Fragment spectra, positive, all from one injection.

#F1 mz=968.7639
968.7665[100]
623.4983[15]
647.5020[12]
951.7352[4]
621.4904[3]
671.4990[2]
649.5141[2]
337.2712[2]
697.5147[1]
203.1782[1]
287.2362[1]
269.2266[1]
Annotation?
Ion formula C63H102NO6+; adduct and structure open. Eluted at 9.9 min.

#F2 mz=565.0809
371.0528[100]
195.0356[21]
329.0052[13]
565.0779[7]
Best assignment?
Tentative formulas, best first: C16H27N2O16P2+ 0.25; C27H22N2O8PS+ 0.13. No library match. Eluted at 11.2 min.

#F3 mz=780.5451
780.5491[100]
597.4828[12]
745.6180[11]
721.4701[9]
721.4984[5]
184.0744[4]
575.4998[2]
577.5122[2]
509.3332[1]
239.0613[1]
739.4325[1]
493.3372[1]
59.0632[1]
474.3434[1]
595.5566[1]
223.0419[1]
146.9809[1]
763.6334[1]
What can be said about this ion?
Tentatively the lipid PC 34:2 (C42H80NO8P, [M+Na]+). This ion alone may not settle the call. Eluted at 9.7 min.
Fragment ions: 780.5491 C42H80NNaO8P+ precursor | 721.4984 C39H73NNaO7P+• | 146.9809 C2H5NaO4P+

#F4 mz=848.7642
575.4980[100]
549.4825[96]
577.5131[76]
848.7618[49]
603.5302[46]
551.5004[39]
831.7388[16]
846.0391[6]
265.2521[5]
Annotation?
Best ion formula, uncertain: C53H100NO6+. The selected precursor is its M+2 isotope peak. Eluted at 10.4 min.

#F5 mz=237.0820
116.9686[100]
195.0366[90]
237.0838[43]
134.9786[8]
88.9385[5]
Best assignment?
Probably not a sample metabolite as such: calcium adduct ion, CaC8H21O3S+. Eluted at 10.9 min.

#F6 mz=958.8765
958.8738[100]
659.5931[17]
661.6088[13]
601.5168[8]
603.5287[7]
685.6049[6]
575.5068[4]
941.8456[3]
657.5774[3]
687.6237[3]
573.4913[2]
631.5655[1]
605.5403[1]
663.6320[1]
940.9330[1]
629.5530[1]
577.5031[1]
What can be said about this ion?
Ion formula C61H116NO6+; adduct and structure open. Eluted at 11.2 min.

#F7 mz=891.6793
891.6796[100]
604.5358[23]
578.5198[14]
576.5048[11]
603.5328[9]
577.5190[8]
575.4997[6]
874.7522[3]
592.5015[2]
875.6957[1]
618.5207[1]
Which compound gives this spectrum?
Best ion formula, uncertain: C55H96KO6+. Eluted at 10.1 min.
Fragment ions: 891.6796 C55H96KO6+ precursor | 604.5358 C41H73K+• | 603.5328 C39H71O4+ | 578.5198 C39H71K+• | 577.5190 C37H69O4+ | 576.5048 C39H69K+• | 575.4997 C39H68K+

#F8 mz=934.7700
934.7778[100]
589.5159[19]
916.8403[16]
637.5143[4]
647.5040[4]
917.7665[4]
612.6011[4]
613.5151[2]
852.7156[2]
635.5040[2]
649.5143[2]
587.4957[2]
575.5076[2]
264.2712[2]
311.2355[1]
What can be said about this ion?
Best ion formula, uncertain: C60H102NO6+. The selected precursor is its M+2 isotope peak. Eluted at 10.3 min.

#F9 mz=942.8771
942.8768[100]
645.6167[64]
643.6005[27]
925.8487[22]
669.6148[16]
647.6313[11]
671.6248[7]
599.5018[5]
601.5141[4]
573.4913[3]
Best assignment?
Formula: undetermined. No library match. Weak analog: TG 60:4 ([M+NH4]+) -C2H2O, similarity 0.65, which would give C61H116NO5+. Eluted at 11.4 min.

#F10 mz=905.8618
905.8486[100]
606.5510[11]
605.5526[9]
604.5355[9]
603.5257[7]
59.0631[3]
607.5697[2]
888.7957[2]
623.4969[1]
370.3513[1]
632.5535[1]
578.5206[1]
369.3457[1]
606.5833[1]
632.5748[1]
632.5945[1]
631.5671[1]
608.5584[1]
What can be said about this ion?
Best ion formula, uncertain: C57H113N2O5+. This ion alone may not settle the call. Eluted at 11.3 min.

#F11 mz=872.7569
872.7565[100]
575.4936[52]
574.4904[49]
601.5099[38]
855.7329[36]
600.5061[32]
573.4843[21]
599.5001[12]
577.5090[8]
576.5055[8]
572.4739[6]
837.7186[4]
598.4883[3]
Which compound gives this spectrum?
Ion formula C55H100NO6+; adduct and structure open. Class: Glycerolipids. The selected precursor is its M+2 isotope peak. Eluted at 10.0 min.

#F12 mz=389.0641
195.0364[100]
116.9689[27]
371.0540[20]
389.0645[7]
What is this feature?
The ion at 195.0364 would be the monomer if this is a proton-bound dimer. Neutral losses: H2O to 371.0540. Formula: undetermined. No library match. Eluted at 9.7 min.

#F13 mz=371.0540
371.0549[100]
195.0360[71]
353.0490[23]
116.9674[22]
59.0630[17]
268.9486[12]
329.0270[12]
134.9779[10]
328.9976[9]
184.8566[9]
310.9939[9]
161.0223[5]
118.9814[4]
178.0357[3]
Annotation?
Likely metal adduct ion. A better scan would help confirm this. Eluted at 9.7 min.

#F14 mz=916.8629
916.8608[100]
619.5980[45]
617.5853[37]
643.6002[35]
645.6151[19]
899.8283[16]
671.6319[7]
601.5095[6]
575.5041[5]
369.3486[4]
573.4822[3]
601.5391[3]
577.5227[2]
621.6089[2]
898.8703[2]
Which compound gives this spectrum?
Formula: undetermined. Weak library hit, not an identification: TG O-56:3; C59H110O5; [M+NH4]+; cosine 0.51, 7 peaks. Eluted at 11.3 min.

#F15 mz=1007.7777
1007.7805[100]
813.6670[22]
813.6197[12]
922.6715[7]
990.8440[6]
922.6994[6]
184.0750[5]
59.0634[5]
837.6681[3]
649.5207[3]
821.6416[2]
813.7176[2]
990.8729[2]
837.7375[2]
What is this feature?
Best ion formula, uncertain: C65H103N2O6+. This ion alone may not settle the call. Eluted at 9.8 min.
Fragment ions: 1007.7805 C65H103N2O6+ precursor | 922.6994 C60H92NO6+ loss of C5H11N | 837.7375 C55H97O5+ | 837.6681 C52H89N2O6+ | 813.7176 C56H93O3+ | 813.6197 C52H81N2O5+ | 184.0750 C12H10NO+

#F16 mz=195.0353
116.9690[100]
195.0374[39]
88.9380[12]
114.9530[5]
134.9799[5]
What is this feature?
Likely inorganic or metal-containing ion. Eluted at 10.9 min.

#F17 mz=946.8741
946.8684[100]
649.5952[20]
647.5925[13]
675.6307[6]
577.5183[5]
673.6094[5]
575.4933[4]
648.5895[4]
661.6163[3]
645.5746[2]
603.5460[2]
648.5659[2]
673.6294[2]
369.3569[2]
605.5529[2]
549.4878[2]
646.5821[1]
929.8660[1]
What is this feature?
Best ion formula, uncertain: C60H114NO6+. The selected precursor is its M+2 isotope peak. Eluted at 11.3 min.

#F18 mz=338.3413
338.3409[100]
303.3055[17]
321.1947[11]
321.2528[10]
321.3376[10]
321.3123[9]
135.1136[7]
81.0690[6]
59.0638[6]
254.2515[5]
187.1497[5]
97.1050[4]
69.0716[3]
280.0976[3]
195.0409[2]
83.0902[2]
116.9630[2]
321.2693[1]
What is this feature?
Ion formula C22H44NO+; adduct and structure open. Eluted at 9.7 min.

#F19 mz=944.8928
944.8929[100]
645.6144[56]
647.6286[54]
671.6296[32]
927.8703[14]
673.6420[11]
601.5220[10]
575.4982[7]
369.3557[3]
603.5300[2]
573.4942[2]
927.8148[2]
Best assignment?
Neutral losses: NH3 to 927.8703. Formula: undetermined. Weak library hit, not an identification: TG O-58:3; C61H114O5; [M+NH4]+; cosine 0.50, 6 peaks. Eluted at 11.6 min.

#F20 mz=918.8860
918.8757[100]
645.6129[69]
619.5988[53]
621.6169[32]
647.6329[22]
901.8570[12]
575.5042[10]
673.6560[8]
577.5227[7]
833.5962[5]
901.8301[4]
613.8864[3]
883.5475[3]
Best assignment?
Ion formula C59H116NO5+; adduct and structure open. Class: Glycerolipids. A better scan would help confirm this. Eluted at 11.5 min.
Fragment ions: 918.8757 C59H116NO5+ precursor | 901.8570 C59H113O5+ loss of NH3 | 673.6560 C45H85O3+ | 647.6329 C43H83O3+ | 621.6169 C41H81O3+ | 619.5988 C41H79O3+ | 577.5227 C37H69O4+

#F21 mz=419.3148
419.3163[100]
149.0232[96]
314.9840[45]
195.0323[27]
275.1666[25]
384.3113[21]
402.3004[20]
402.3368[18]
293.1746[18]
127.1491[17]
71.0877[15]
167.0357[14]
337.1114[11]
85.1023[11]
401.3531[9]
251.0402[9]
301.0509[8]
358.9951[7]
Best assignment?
[M+H]+ of C26H42O4; probably Diisononyl phthalate, CC(C)CCCCCCOC(=O)c1ccccc1C(=O)OCCCCCCC(C)C or a near isomer. Eluted at 11.4 min.

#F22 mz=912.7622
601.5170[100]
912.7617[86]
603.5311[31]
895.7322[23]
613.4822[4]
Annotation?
Best ion formula, uncertain: C57H102NO7+. Eluted at 9.9 min.
Fragment ions: 912.7617 C57H102NO7+ precursor | 613.4822 C39H65O5+ | 603.5311 C39H71O4+ | 601.5170 C39H69O4+

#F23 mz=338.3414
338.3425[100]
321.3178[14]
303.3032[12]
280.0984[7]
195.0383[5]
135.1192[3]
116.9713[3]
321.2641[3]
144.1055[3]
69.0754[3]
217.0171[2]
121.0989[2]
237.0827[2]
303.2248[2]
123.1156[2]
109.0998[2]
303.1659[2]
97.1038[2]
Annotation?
Likely the lipid FA 22:1 amide (C22H43NO, [M+H]+). Eluted at 11.3 min.

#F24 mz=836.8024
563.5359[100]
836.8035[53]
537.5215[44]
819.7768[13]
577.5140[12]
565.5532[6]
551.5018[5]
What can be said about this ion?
Ion formula C53H106NO5+; adduct and structure open. Eluted at 11.0 min.

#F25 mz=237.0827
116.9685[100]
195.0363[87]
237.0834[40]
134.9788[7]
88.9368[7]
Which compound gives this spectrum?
Probably not a sample metabolite as such: calcium adduct ion, CaC8H21O3S+. Eluted at 11.4 min.

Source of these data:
Organism or sample type: Homo sapiens
Method: positive mode
Clinical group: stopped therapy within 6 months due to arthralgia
Time: 3 months
Treatment: aromatase inhibitor therapy
Material: serum
Data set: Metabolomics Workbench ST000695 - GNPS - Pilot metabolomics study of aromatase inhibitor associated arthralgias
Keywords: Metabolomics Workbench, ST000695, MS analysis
